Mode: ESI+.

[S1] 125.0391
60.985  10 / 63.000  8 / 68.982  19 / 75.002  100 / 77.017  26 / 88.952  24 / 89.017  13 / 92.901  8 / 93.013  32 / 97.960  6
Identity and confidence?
Probably not a sample metabolite as such: aluminium adduct ion, AlC2H10O4+. (p = 0.68). Eluted at 1378 s.

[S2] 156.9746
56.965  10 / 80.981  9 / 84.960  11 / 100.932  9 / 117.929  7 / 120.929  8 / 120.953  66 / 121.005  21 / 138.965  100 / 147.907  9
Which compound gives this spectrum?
Reads as inorganic or metal-containing ion. (p = 0.80). Eluted at 1386 s.

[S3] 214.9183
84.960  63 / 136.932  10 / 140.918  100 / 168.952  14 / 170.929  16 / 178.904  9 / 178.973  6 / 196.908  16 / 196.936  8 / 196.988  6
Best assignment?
Reads as inorganic or metal-containing ion. (p = 0.80). Eluted at 1388 s.

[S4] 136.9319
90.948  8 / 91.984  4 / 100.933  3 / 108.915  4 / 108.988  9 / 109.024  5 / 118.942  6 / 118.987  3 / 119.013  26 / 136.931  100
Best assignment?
Reads as inorganic or metal-containing ion. This scan alone may not settle the call. (p = 0.78). Eluted at 1393 s.

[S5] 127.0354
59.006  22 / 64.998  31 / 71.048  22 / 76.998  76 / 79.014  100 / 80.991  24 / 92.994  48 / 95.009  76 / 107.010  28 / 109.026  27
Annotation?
Probably not a sample metabolite as such: magnesium adduct ion, MgC3H7N2O2+. (p = 0.71). Eluted at 1397 s.

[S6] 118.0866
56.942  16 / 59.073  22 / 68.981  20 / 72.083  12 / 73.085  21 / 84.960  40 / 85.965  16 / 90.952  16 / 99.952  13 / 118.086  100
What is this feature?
Ion formula C5H12NO2+; adduct and structure open. Some main peaks are unassigned, so the spectrum may be mixed. Eluted at 1398 s.

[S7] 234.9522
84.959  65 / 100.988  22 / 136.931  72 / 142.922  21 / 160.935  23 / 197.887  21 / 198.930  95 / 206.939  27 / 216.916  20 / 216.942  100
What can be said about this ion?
Reads as inorganic or metal-containing ion. (p = 0.65). Eluted at 1403 s.

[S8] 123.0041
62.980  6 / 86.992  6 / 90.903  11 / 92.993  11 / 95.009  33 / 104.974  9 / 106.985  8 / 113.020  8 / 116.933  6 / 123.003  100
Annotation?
Mass differences fit CO to 95.009, CH2O to 92.993. Eluted at 1406 s.

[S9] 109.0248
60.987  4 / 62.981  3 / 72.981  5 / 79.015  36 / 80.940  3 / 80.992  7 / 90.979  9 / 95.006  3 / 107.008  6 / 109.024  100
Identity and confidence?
Mass differences fit C2H4 to 80.992, CH2O to 79.015. Eluted at 1406 s.

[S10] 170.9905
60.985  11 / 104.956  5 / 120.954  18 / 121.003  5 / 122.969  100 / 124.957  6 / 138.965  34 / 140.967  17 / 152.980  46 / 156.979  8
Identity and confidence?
Reads as inorganic or metal-containing ion. (p = 0.80). Eluted at 1408 s.

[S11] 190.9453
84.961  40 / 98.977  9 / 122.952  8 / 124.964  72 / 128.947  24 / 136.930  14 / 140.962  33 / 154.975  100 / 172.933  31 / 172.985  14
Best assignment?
Reads as inorganic or metal-containing ion. (p = 0.80). Eluted at 1412 s.

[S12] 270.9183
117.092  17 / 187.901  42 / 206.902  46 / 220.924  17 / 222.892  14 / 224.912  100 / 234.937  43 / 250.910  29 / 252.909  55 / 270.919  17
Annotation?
Reads as inorganic or metal-containing ion. (p = 0.65). Eluted at 1415 s.

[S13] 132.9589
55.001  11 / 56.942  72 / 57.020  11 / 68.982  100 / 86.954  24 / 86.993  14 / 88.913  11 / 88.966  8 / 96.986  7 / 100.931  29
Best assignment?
Reads as inorganic or metal-containing ion. (p = 0.80). Eluted at 1416 s.

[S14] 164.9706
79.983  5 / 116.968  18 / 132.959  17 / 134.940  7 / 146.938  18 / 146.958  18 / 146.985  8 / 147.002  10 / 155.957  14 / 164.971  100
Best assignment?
Reads as inorganic or metal-containing ion. (p = 0.65). Eluted at 1419 s.

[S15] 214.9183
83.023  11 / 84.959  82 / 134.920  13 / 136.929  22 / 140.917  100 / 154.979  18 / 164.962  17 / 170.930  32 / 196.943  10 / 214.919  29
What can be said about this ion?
Reads as inorganic or metal-containing ion. (p = 0.80). Eluted at 1419 s.

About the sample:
Sample origin: Mus musculus
Instrument: 6545 Q-TOF LC/MS
Preparation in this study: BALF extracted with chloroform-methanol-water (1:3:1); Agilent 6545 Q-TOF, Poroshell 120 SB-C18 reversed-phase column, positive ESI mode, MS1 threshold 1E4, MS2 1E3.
Sample: latitude and longitude as deposited: 40.00 N, 83.02 W; extract: chloroform-methanol-water (1:3:1); treatment: ARDS, sham treatment; material: bronchoalveolar lavage fluid; health: ARDS
Title: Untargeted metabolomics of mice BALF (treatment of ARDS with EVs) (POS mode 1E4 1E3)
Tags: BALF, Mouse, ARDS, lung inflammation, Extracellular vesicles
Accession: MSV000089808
